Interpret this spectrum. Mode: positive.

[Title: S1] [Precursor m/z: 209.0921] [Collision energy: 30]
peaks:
(70.066,14) (C4H8N+)
(72.045,19) (C3H6NO+)
(84.045,13) (C4H6NO+)
(84.081,12) (C5H10N+)
(86.097,9)
(87.045,62) (C4H7O2+)
(101.060,9) (C5H9O2+)
(109.077,27) (C6H9N2+)
(114.092,53)
(122.061,26) (C7H8NO+)
(123.064,45)
(123.093,47) (C7H11N2+)
(137.108,10) (C8H13N2+)
(153.042,38)
(162.092,11)
(163.088,14) (C9H11N2O+)
(163.096,76)
(181.098,17) (C9H13N2O2+)
(191.083,12) (C10H11N2O2+)
(191.119,11)
(192.103,16)
(209.093,100) (C10H13N2O3+ (precursor))
ID: C10H13N2O3+; most likely C10H12N2O3 as [M+H]+. No structure assigned.

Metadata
Instrument: Thermo Orbitrap Exploris 480
Material: feces
Clinical group: ME/CFS patient
Extract: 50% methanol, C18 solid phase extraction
Sample: chromatography: Reversed phase; CORTECS UPLC T3 (50 x 2.1mm, 1.6um); sample source: Fecal sample
Dataset: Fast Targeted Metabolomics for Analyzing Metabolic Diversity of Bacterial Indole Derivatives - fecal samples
